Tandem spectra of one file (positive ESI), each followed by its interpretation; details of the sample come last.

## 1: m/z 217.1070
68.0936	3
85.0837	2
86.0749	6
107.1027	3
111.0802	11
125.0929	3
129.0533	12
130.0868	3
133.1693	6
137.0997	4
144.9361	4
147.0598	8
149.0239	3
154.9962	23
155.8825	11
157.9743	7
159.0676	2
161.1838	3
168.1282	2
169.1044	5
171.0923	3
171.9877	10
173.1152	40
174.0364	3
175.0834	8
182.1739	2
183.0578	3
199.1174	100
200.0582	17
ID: The ion is C10H17O5+. A better scan would help confirm this. Some main peaks are unassigned, so the spectrum may be mixed. It comes off at 3.8 min.

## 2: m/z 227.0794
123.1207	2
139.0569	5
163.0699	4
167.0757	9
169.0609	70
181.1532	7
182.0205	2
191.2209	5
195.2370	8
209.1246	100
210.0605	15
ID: The ion is C11H12N2NaO2+. A better scan would help confirm this. Some main peaks are unassigned, so the spectrum may be mixed. It comes off at 4.0 min.

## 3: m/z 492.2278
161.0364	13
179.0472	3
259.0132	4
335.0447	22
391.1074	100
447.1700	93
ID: Losses from the precursor: C2H7N to 447.1700. Tentative formulas, best first: C22H40NO7P2+, score 0.45. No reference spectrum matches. It comes off at 15.3 min.

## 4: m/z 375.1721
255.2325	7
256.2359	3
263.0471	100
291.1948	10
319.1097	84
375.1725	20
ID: Losses from the precursor: C4H8 to 319.1097. Tentative formulas, best first: C21H28O4P+, score 0.69. The first would be C21H27O4P as [M+H]+. Assuming C21H28O4P+: fragments: 319.1097 C17H20O4P+, 263.0471 C13H12O4P+. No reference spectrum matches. It comes off at 16.0 min.

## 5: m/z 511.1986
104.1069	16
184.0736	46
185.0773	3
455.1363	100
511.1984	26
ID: Losses from the precursor: C4H8 to 455.1363. By mass alone: 104.1069 C5H14NO+. Possible markers: 104.1069 (choline). No confident formula. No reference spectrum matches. It comes off at 21.0 min.

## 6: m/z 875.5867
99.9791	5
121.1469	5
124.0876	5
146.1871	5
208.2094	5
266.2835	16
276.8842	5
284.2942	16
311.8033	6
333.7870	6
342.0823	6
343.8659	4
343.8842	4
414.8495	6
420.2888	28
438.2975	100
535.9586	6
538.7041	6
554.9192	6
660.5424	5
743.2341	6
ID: Probably LPE O-16:1, C21H44NO6P, as [2M+H]+. Another ion of the same compound would help confirm this. (p = 0.73). It comes off at 21.5 min.
Peak assignments: m/z 266.2835 C18H36N+; m/z 284.2942 C18H38NO+; m/z 438.2975 C21H45NO6P+

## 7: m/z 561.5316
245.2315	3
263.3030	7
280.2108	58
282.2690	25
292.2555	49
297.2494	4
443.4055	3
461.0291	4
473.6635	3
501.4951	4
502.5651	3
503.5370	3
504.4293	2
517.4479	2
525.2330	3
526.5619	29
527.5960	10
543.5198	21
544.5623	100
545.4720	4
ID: Best ion formula, uncertain: C34H70N2NaO2+. Another ion of the same compound would help confirm this. Some main peaks are unassigned, so the spectrum may be mixed. It comes off at 25.3 min.

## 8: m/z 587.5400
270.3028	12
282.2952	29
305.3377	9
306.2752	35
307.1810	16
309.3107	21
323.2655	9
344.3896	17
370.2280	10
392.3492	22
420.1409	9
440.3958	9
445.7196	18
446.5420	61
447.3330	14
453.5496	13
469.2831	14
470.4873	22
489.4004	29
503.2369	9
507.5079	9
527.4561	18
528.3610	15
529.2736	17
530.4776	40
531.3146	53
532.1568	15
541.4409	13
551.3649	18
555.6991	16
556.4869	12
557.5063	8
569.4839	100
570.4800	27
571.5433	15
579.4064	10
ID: Best ion formula, uncertain: C39H71O3+. Another ion of the same compound would help confirm this. Some main peaks are unassigned, so the spectrum may be mixed. It comes off at 25.4 min.

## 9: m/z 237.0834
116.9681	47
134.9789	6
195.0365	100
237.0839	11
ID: Reads as calcium adduct ion (CaC8H21O3S+). (p = 0.93). It comes off at 42.0 min.

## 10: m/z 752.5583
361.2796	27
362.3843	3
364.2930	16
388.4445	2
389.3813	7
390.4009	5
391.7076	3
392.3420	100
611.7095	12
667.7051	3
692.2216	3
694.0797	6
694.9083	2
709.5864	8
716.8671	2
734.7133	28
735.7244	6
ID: Best ion formula, uncertain: C43H79NO7P+. (p = 0.74). It comes off at 77.9 min.

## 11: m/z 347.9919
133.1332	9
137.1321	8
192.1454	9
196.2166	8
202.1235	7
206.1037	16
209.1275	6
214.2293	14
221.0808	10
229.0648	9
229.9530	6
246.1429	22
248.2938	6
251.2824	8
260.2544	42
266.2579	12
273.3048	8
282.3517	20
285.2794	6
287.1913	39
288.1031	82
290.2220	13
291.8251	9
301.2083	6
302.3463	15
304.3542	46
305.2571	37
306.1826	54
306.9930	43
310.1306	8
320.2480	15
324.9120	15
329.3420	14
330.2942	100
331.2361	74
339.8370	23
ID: By mass alone: 137.1321 C10H17+, 133.1332 C6H17N2O+. No confident formula. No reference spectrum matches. It comes off at 82.3 min.

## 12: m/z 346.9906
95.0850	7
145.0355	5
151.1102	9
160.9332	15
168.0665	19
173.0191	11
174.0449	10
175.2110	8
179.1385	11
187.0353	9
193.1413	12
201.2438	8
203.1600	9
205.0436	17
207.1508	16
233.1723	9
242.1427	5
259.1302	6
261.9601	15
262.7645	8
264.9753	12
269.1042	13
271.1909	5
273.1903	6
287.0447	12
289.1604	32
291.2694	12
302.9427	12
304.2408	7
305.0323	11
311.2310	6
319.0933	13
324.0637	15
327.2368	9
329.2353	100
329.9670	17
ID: By mass alone: 95.0850 C7H11+. No confident formula. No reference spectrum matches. It comes off at 83.2 min.

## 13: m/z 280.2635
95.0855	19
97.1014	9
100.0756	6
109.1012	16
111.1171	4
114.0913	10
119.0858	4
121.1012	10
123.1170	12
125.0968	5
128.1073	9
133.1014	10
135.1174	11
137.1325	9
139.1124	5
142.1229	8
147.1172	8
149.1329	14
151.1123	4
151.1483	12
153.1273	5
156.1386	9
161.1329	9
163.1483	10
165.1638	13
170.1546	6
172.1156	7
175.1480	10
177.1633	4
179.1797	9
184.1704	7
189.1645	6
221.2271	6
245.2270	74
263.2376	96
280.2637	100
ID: Probably FA 18:2 amide, C18H33NO, as [M+H]+. (p = 0.72). It comes off at 83.3 min.
Peak assignments: m/z 95.0855 C7H11+ (C11H23NO lost); m/z 97.1014 C7H13+ (C11H21NO lost); m/z 100.0756 C5H10NO+ (C13H24 lost); m/z 109.1012 C8H13+ (C10H21NO lost); m/z 111.1171 C8H15+ (C10H19NO lost); m/z 114.0913 C6H12NO+ (C12H22 lost); m/z 119.0858 C9H11+ (C9H23NO lost); m/z 121.1012 C9H13+ (C9H21NO lost); m/z 123.1170 C9H15+ (C9H19NO lost); m/z 125.0968 C8H13O+ (C10H21N lost); m/z 128.1073 C7H14NO+ (C11H20 lost); m/z 133.1014 C10H13+ (C8H21NO lost); m/z 135.1174 C10H15+ (C8H19NO lost); m/z 137.1325 C10H17+ (C8H17NO lost); m/z 139.1124 C9H15O+ (C9H19N lost); m/z 142.1229 C8H16NO+ (C10H18 lost); m/z 147.1172 C11H15+ (C7H19NO lost); m/z 149.1329 C11H17+ (C7H17NO lost); m/z 151.1123 C10H15O+ (C8H19N lost); m/z 151.1483 C11H19+ (C7H15NO lost); m/z 153.1273 C10H17O+ (C8H17N lost); m/z 156.1386 C9H18NO+ (C9H16 lost); m/z 163.1483 C12H19+ (C6H15NO lost); m/z 165.1638 C12H21+ (C6H13NO lost); m/z 170.1546 C10H20NO+ (C8H14 lost); m/z 177.1633 C13H21+ (C5H13NO lost); m/z 179.1797 C13H23+ (C5H11NO lost); m/z 184.1704 C11H22NO+ (C7H12 lost); m/z 221.2271 C16H29+ (C2H5NO lost); m/z 245.2270 C18H29+ (H2O + NH3 lost); m/z 263.2376 C18H31O+ (NH3 lost); m/z 280.2637 C18H34NO+ (precursor)

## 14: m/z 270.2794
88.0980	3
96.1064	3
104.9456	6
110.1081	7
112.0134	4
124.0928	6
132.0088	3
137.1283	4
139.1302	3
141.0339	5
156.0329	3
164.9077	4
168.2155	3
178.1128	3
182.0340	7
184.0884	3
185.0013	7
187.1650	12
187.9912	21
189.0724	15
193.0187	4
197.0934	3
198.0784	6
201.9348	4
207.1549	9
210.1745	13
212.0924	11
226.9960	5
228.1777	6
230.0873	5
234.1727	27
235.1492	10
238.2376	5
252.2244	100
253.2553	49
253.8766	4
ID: Best ion formula, uncertain: C17H36NO+. Some main peaks are unassigned, so the spectrum may be mixed. It comes off at 88.7 min.

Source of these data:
Sample origin: Homo sapiens
MS platform: LTQ Orbitrap Velos
Study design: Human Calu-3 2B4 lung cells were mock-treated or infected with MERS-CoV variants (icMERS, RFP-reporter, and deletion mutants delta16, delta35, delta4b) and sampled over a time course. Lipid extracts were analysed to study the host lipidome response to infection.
Run details: treatment: icMERS-CoV infection; time: 3 hours; method: lipidomics, positive mode; material: Calu-3 2B4 cells
Study: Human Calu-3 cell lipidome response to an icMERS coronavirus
